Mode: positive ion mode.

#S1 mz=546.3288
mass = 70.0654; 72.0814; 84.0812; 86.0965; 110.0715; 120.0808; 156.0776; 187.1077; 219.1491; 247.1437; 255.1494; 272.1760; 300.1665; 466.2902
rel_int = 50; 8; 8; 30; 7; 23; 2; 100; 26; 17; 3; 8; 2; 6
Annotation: Ion C28H44N5O6+, likely [M+H]+ of C28H43N5O6; structure open. Class: Polypeptides. Elutes at 194 s.
Fragment ions: m/z 70.0654 C4H8N+; m/z 72.0814 C4H10N+; m/z 84.0812 C5H10N+; m/z 86.0965 C5H12N+; m/z 110.0715 C5H8N3+; m/z 120.0808 C8H10N+; m/z 187.1077 C8H15N2O3+; m/z 219.1491 C13H19N2O+; m/z 247.1437 C14H19N2O2+; m/z 272.1760 C16H22N3O+; m/z 466.2902 C24H40N3O6+ (C4H4N2 lost)

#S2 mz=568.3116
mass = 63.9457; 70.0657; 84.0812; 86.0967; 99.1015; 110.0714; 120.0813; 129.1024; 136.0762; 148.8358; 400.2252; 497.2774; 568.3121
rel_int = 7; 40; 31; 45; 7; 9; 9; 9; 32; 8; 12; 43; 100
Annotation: Ion C28H43N5NaO6+, likely [M+Na]+ of C28H43N5O6; structure open. Class: Polypeptides. This ion alone may not settle the call. Elutes at 194 s.
Fragment ions: m/z 70.0657 C4H8N+; m/z 84.0812 C5H10N+; m/z 86.0967 C5H12N+; m/z 110.0714 C5H8N3+; m/z 120.0813 C8H10N+; m/z 129.1024 C6H13N2O+; m/z 136.0762 C8H10NO+; m/z 497.2774 C27H37N4O5+ (CH6NNaO lost); m/z 568.3121 C28H43N5NaO6+ (precursor)

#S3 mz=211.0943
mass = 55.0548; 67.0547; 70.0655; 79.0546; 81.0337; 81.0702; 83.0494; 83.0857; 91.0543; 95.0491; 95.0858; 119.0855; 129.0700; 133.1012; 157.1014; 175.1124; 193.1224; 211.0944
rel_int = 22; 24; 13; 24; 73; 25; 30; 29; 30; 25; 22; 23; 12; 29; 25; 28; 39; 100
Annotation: Fragments with one fitting formula: 95.0858 C7H11+, 83.0857 C6H11+, 83.0494 C5H7O+, 81.0702 C6H9+, 70.0655 C4H8N+, 67.0547 C5H7+, 55.0548 C4H7+. Often a marker: 70.0655 (proline immonium); isomers are possible. Elutes at 194 s.

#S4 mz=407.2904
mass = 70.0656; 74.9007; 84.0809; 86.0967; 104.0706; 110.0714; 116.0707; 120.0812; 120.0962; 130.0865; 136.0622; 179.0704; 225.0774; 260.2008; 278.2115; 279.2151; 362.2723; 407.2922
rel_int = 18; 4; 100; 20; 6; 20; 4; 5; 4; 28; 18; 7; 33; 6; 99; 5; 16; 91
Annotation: Ranked ion formulas (unconfirmed): C23H39N2O4+, score 0.59. Top candidate: [M+H]+ of C23H38N2O4. Assuming C23H39N2O4+: peaks explained: 278.2115 C17H28NO2+, 260.2008 C17H26NO+, 179.0704 C10H11O3+, 130.0865 C6H12NO2+, 120.0812 C8H10N+, 116.0707 C5H10NO2+, 104.0706 C4H10NO2+, 86.0967 C5H12N+, 84.0809 C5H10N+, 70.0656 C4H8N+. Elutes at 195 s.

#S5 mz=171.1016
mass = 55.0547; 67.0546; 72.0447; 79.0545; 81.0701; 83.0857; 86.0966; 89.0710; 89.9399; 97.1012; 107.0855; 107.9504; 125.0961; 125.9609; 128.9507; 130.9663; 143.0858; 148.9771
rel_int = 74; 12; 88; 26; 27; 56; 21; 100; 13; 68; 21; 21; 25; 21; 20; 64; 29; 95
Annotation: Precursor loses CH2O2 to 125.0961, CH2O2 + H2O to 107.0855, C2H2O3 to 97.1012. Fragments with one fitting formula: 125.0961 C8H13O+, 107.0855 C8H11+, 97.1012 C7H13+, 83.0857 C6H11+, 81.0701 C6H9+, 79.0545 C6H7+, 67.0546 C5H7+, 55.0547 C4H7+. Elutes at 195 s.

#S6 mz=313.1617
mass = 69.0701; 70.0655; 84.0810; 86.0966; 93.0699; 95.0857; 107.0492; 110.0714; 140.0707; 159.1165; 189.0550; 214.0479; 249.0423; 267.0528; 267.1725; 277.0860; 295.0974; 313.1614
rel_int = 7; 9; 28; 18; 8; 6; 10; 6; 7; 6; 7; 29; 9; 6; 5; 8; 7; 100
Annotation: Fragments with one fitting formula: 159.1165 C12H15+, 140.0707 C7H10NO2+, 107.0492 C7H7O+, 95.0857 C7H11+, 93.0699 C7H9+, 86.0966 C5H12N+, 84.0810 C5H10N+, 70.0655 C4H8N+, 69.0701 C5H9+. Often a marker: 86.0966 (leucine or isoleucine immonium), 84.0810 (lysine or pipecolate immonium), 70.0655 (proline immonium); isomers are possible. Elutes at 196 s.

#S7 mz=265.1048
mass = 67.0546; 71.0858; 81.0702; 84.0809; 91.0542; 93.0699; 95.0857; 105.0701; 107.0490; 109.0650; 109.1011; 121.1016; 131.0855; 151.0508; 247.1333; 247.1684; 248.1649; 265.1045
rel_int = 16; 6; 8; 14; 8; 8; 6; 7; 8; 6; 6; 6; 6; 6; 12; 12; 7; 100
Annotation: Fragments with one fitting formula: 121.1016 C9H13+, 109.1011 C8H13+, 109.0650 C7H9O+, 105.0701 C8H9+, 95.0857 C7H11+, 93.0699 C7H9+, 91.0542 C7H7+, 84.0809 C5H10N+, 81.0702 C6H9+, 71.0858 C5H11+, 67.0546 C5H7+. Often a marker: 91.0542 (benzyl or tropylium), 84.0809 (lysine or pipecolate immonium); isomers are possible. Elutes at 196 s.

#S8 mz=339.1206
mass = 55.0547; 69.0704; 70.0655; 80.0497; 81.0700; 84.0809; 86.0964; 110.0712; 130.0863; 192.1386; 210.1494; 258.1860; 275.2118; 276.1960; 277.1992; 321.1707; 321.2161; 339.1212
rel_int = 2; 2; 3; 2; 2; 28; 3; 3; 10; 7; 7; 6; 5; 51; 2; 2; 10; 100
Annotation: Fragments with one fitting formula: 130.0863 C6H12NO2+, 110.0712 C5H8N3+, 84.0809 C5H10N+, 70.0655 C4H8N+. Often a marker: 84.0809 (lysine or pipecolate immonium); isomers are possible. Elutes at 196 s.

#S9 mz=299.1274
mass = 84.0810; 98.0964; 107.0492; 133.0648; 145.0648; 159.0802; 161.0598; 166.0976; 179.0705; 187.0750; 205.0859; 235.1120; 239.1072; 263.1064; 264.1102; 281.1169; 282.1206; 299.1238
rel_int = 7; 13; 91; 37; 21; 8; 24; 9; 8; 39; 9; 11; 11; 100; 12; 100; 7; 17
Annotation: Likely Enterolactone, O=C1OCC(Cc2cccc(O)c2)C1Cc1cccc(O)c1 (C18H18O4, [M+H]+). Class: Furanoid lignans. Elutes at 196 s.
Fragment ions: m/z 107.0492 C7H7O+ (piece *Cc1cccc(O)c1); m/z 133.0648 C9H9O+; m/z 145.0648 C10H9O+; m/z 159.0802 C11H11O+; m/z 161.0598 C10H9O2+; m/z 179.0705 C10H11O3+; m/z 187.0750 C12H11O2+; m/z 205.0859 C12H13O3+ (C6H6O lost); m/z 235.1120 C17H15O+ (CH2O2 + H2O lost); m/z 239.1072 C16H15O2+ (C2H4O2 lost); m/z 263.1064 C18H15O2+ (2 H2O lost); m/z 281.1169 C18H17O3+ (H2O lost)
Structure candidates for C18H18O4 [M+H]+, most likely first: Enterolactone, O=C1OCC(Cc2cccc(O)c2)C1Cc1cccc(O)c1 0.86; not listed 0.14

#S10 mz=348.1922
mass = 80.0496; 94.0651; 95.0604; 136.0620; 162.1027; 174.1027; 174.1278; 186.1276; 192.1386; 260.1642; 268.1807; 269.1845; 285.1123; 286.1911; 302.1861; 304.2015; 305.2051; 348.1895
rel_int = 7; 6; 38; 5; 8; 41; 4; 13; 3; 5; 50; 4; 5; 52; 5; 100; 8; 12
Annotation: Precursor loses CO2 to 304.2015. Ranked ion formulas (unconfirmed): C18H26N3O4+, score 0.66. Top candidate: [M+H]+ of C18H25N3O4. Assuming C18H26N3O4+: peaks explained: 304.2015 C17H26N3O2+, 302.1861 C17H24N3O2+, 286.1911 C17H24N3O+, 268.1807 C17H22N3+, 260.1642 C16H22NO2+, 186.1276 C13H16N+, 174.1027 C10H12N3+, 162.1027 C9H12N3+, 95.0604 C5H7N2+, 94.0651 C6H8N+, 80.0496 C5H6N+. Elutes at 197 s.

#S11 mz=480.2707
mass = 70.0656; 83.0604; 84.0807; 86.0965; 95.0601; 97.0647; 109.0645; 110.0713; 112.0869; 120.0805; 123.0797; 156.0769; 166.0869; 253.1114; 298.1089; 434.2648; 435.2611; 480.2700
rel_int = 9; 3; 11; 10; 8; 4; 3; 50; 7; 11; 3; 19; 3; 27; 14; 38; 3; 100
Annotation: Precursor loses CH2O2 to 434.2648. Fragments with one fitting formula: 166.0869 C9H12NO2+, 120.0805 C8H10N+, 112.0869 C5H10N3+, 110.0713 C5H8N3+, 95.0601 C5H7N2+, 86.0965 C5H12N+, 84.0807 C5H10N+, 83.0604 C4H7N2+, 70.0656 C4H8N+. Often a marker: 120.0805 (phenylalanine immonium), 110.0713 (histidine immonium), 86.0965 (leucine or isoleucine immonium); isomers are possible. Elutes at 197 s.

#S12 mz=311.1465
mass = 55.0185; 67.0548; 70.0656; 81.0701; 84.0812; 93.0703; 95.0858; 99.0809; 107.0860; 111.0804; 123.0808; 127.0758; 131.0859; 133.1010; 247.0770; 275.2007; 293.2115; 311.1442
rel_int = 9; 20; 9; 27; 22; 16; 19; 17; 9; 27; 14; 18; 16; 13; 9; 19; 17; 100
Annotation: Fragments with one fitting formula: 133.1010 C10H13+, 131.0859 C10H11+, 127.0758 C7H11O2+, 123.0808 C8H11O+, 111.0804 C7H11O+, 107.0860 C8H11+, 99.0809 C6H11O+, 95.0858 C7H11+, 93.0703 C7H9+, 84.0812 C5H10N+, 81.0701 C6H9+, 70.0656 C4H8N+, 67.0548 C5H7+, 55.0185 C3H3O+. Often a marker: 84.0812 (lysine or pipecolate immonium), 70.0656 (proline immonium); isomers are possible. Elutes at 197 s.

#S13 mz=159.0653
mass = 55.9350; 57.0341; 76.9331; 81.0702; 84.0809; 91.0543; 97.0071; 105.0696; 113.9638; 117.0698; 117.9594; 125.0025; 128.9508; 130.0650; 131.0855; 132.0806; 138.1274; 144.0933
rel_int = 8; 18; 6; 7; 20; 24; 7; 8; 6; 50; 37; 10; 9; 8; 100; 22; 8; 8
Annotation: Fragments with one fitting formula: 105.0696 C8H9+, 91.0543 C7H7+, 81.0702 C6H9+, 57.0341 C3H5O+. Often a marker: 91.0543 (benzyl or tropylium); isomers are possible. Elutes at 197 s.

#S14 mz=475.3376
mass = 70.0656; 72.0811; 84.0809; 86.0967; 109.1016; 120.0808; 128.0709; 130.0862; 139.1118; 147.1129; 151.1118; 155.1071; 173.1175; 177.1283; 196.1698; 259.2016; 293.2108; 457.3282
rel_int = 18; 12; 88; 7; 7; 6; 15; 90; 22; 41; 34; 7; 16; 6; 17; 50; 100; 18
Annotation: Precursor loses H2O to 457.3282. Ranked ion formulas (unconfirmed): C24H47N2O7+, score 0.64; C25H43N6O3+, score 0.09. Top candidate: [M+H]+ of C24H46N2O7. Assuming C24H47N2O7+: main product ions: 457.3282 C24H45N2O6+, 259.2016 C13H27N2O3+, 196.1698 C12H22NO+, 177.1283 C12H17O+, 173.1175 C9H17O3+, 155.1071 C9H15O2+, 151.1118 C10H15O+, 147.1129 C6H15N2O2+, 139.1118 C9H15O+, 130.0862 C6H12NO2+, 128.0709 C6H10NO2+, 120.0808 C8H10N+, 109.1016 C8H13+, 86.0967 C5H12N+, 84.0809 C5H10N+, 72.0811 C4H10N+, 70.0656 C4H8N+. Elutes at 198 s.

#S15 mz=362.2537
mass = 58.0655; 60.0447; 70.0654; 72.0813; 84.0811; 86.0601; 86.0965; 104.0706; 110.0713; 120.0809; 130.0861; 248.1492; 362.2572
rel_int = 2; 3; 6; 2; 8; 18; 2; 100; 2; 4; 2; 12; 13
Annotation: Best ion formula, uncertain: C18H36NO6+. The call may need more than this one scan. Elutes at 198 s.
Fragment ions: m/z 248.1492 C11H22NO5+; m/z 362.2572 C18H36NO6+ (precursor)

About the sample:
Sample origin: Mus musculus
Instrument: Q Exactive
This injection: strain: C57BL/6N; material: stool; extract: methanol-water (1:1); method: C18 reverse phase, positive mode, Q Exactive; sleep: ad libitum; treatment: MV; latitude and longitude as deposited: 42.06 N, 87.67 W; time: post stress
Study: ONR Primary - Stool
